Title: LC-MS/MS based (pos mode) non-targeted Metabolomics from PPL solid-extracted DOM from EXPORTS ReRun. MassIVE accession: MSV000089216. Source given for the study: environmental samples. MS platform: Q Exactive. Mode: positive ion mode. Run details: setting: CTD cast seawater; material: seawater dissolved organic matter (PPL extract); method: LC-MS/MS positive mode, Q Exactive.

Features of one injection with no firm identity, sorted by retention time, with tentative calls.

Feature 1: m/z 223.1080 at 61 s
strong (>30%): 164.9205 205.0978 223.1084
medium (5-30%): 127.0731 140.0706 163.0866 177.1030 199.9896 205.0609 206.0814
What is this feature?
Ion formula probably C11H15N2O3+.

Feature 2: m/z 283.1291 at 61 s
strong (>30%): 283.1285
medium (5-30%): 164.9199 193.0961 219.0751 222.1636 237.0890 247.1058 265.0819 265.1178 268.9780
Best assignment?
Ion formula probably C13H19N2O5+. This scan alone may not settle the call.

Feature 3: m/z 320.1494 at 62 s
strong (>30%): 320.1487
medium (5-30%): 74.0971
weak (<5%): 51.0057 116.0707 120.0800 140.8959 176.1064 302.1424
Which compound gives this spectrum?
Ion formula probably C17H22NO5+. This scan alone may not settle the call.

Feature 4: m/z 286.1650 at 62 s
strong (>30%): 226.1436 [C12H20NO3+ loss of C2H4O2] 286.1646 [C14H24NO5+ precursor]
medium (5-30%): 74.0971 [C4H12N+] 166.0974 197.1107 212.1281 [C11H18NO3+ loss of C3H6O2] 222.7921 240.1221 242.1309 269.0932
Annotation?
Ion C14H24NO5+, likely [M+H]+ of C14H23NO5; structure open. This scan alone may not settle the call.
Possible structures for C14H23NO5 [M+H]+ (probability): CCOC(=O)C1CC2CC(O)CCC2CN1C(=O)OC 10% | not listed 90%

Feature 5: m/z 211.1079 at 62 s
strong (>30%): 148.9765 152.0706 [C8H10NO2+ loss of C2H5NO] 211.1080 [C10H15N2O3+ precursor]
medium (5-30%): 98.0603 [C5H8NO+] 130.9657 137.0597 [C8H9O2+ loss of C2H6N2O] 169.0974 [C8H13N2O2+ loss of C2H2O] 179.0818 [C9H11N2O2+ loss of CH4O] 183.1125 [C9H15N2O2+ loss of CO] 193.0965
Best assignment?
Ion formula C10H15N2O3+; adduct and structure open. This scan alone may not settle the call.

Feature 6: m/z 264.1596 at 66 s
strong (>30%): 144.0656 [C6H10NO3+] 264.1586 [C15H22NO3+ precursor]
medium (5-30%): 196.0967 [C10H14NO3+ loss of C5H8]
weak (<5%): 181.1458 190.0699 190.0863 [C11H12NO2+ loss of C4H10O] 218.0815 218.1169 223.9208 246.1122
Which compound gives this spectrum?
Ion C15H22NO3+, likely [M+H]+ of C15H21NO3; structure open.

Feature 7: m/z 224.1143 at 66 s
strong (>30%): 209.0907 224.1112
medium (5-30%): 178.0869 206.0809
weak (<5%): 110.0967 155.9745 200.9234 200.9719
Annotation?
Unknown.

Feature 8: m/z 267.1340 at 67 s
strong (>30%): 267.1349 [C13H19N2O4+ precursor]
medium (5-30%): 117.9909 221.0932 [C11H13N2O3+ loss of C2H6O] 231.1122 249.0874 249.1231 [C13H17N2O3+ loss of H2O]
weak (<5%): 136.0011 203.1177 [C12H15N2O+ loss of CH2O2 + H2O] 207.0770 [C10H11N2O3+ loss of C3H8O] 221.1305
What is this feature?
Ion C13H19N2O4+, likely [M+H]+ of C13H18N2O4; structure open.
Possible structures for C13H18N2O4 [M+H]+ (probability): COc1cc(OC)nc(C2CCCCC2C(=O)O)n1 14% | not listed 86%

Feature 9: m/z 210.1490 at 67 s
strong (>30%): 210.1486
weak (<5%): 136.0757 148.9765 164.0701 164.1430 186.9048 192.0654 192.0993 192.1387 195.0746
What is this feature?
Ion formula probably C12H20NO2+.

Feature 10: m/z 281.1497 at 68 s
strong (>30%): 245.1284 [C14H17N2O2+ loss of 2 H2O] 263.1383 281.1495 [C14H21N2O4+ precursor]
medium (5-30%): 263.1028
weak (<5%): 220.1018
What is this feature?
Ion formula C14H21N2O4+; adduct and structure open. This scan alone may not settle the call.

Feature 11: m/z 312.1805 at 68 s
strong (>30%): 74.0970 [C4H12N+] 312.1803 [C16H26NO5+ precursor]
medium (5-30%): 108.0814 [C7H10N+] 192.1015 [C11H14NO2+] 294.0965
weak (<5%): 119.1503 248.0919
Which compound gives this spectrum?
Ion formula probably C16H26NO5+.
Possible structures for C16H25NO5 [M+H]+ (probability): CCCC(=O)C1C(=O)C(C(=O)OC)C(C)(C)CC1=NOCC 13% | not listed 87%

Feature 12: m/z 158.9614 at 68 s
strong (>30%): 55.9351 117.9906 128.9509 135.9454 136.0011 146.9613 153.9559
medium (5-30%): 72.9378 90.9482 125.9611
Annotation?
Likely inorganic or metal-containing ion.

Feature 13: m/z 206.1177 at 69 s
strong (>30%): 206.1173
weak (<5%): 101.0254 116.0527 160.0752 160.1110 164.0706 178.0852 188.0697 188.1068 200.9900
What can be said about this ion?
Ion formula probably C12H16NO2+.

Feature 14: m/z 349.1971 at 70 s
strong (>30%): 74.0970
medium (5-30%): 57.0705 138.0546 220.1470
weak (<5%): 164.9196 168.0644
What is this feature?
Fragments with one fitting formula: 74.0970 C4H12N+, 57.0705 C4H9+. Candidate ion formulas, none certain: C15H29N2O7+ (48% of fragment height).

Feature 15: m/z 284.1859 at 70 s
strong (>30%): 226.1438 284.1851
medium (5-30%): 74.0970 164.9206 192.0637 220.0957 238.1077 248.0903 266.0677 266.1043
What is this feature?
Ion formula C15H26NO4+; adduct and structure open.

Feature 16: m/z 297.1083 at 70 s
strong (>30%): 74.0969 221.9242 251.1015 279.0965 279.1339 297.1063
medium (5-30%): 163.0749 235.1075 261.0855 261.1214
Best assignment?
Ion formula C13H17N2O6+; adduct and structure open. This scan alone may not settle the call.

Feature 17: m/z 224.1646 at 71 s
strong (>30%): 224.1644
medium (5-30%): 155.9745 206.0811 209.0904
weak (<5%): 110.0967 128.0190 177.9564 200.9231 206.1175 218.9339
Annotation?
Ion formula probably C13H22NO2+. This scan alone may not settle the call.

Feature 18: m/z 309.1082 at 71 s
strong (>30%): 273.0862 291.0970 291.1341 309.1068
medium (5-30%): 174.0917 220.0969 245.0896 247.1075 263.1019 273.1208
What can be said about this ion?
Unknown.

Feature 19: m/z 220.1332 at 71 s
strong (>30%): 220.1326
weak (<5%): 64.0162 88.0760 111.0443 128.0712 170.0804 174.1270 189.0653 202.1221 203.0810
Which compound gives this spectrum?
Ion C13H18NO2+, likely [M+H]+ of C13H17NO2; structure open.

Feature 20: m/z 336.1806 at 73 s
strong (>30%): 336.1803 [C18H26NO5+ precursor]
medium (5-30%): 74.0972 [C4H12N+] 166.1219 180.1016 [C10H14NO2+] 290.1055 318.0995 318.1413
weak (<5%): 110.0606 [C6H8NO+] 230.1179 [C14H16NO2+] 319.1298
What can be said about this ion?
Ion formula probably C18H26NO5+. This scan alone may not settle the call.

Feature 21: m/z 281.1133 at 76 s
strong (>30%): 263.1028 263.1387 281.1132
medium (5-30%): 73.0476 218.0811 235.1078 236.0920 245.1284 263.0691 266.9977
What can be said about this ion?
Ion C13H17N2O5+, likely [M+H]+ of C13H16N2O5; structure open.

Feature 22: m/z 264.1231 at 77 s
strong (>30%): 264.1232 [C14H18NO4+ precursor]
medium (5-30%): 246.1125 [C14H16NO3+ loss of H2O]
weak (<5%): 160.1119 [C11H14N+] 190.0864 [C11H12NO2+ loss of C3H6O2] 202.1230 [C13H16NO+ loss of CH2O3] 218.1169 220.1344 [C13H18NO2+ loss of CO2] 222.1133 [C12H16NO3+ loss of C2H2O] 225.2308 247.1073
What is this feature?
Ion C14H18NO4+, likely [M+H]+ of C14H17NO4; structure open.

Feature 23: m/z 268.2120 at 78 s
strong (>30%): 74.0970
medium (5-30%): 57.0706 [C4H9+]
Which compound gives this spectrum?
Ion formula probably C12H30NO5+.

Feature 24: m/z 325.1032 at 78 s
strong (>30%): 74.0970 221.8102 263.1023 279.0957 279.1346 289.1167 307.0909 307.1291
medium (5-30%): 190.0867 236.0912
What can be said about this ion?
Fragments with one fitting formula: 74.0970 C4H12N+.

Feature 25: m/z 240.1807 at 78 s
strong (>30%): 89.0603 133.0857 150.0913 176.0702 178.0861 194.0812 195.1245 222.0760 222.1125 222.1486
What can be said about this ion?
Ion formula probably C10H26NO5+.

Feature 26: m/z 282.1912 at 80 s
strong (>30%): 74.0970
medium (5-30%): 57.0706 [C4H9+] 264.1234
Best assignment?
Ion formula probably C12H28NO6+. The call may need more than this one scan.

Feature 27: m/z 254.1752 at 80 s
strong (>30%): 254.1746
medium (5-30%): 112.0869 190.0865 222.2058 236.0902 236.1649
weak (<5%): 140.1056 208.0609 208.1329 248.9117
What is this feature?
Ion formula probably C14H24NO3+.

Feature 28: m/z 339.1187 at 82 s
strong (>30%): 219.9218 275.0998 [C11H17NO7+•] 293.1134 [C14H17N2O5+ loss of CH2O2] 321.1074 321.1449 339.1143
medium (5-30%): 74.0969 [C4H12N+] 232.0965 [C13H14NO3+] 276.0880 [C14H14NO5+ loss of CH5NO2] 303.0960
Which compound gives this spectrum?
Ion formula C15H19N2O7+; adduct and structure open.

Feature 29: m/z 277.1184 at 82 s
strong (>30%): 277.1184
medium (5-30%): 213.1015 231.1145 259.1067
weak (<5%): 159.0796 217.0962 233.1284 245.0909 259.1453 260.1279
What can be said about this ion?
Ion formula C14H17N2O4+; adduct and structure open. This scan alone may not settle the call.

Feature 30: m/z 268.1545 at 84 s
strong (>30%): 268.1542 [C14H22NO4+ precursor]
medium (5-30%): 74.0971 [C4H12N+] 208.1329 [C12H18NO2+ loss of C2H4O2] 222.0762 222.1493 [C13H20NO2+ loss of CH2O2] 250.0707 250.1086
weak (<5%): 150.0909 [C9H12NO+] 204.1025 [C12H14NO2+ loss of C2H8O2] 206.0808 [C11H12NO3+ loss of C3H10O]
Best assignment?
Ion formula probably C14H22NO4+.

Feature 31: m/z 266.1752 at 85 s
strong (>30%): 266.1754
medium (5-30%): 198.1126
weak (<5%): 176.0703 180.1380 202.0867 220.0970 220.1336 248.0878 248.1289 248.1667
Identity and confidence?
Ion C15H24NO3+, likely [M+H]+ of C15H23NO3; structure open.

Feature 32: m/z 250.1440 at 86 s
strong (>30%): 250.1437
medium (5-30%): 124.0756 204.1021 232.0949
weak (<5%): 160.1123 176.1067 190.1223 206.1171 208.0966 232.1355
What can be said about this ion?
Ion formula C14H20NO3+; adduct and structure open.

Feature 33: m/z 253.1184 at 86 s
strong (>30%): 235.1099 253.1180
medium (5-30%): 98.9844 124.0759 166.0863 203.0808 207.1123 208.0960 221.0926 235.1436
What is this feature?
Ion formula C12H17N2O4+; adduct and structure open. This scan alone may not settle the call.

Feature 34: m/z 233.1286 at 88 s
strong (>30%): 233.1289 [C13H17N2O2+ precursor]
medium (5-30%): 187.1237 [C12H15N2+ loss of CH2O2]
weak (<5%): 105.0703 [C8H9+] 131.0856 [C10H11+] 143.0865 [C11H11+ loss of C2H6N2O2] 145.0645 [C10H9O+ loss of C3H8N2O] 187.0747 188.1069 [C12H14NO+ loss of CH3NO] 189.1391 [C12H17N2+ loss of CO2] 215.1176 [C13H15N2O+ loss of H2O]
Identity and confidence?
Ion C13H17N2O2+, likely [M+H]+ of C13H16N2O2; structure open.
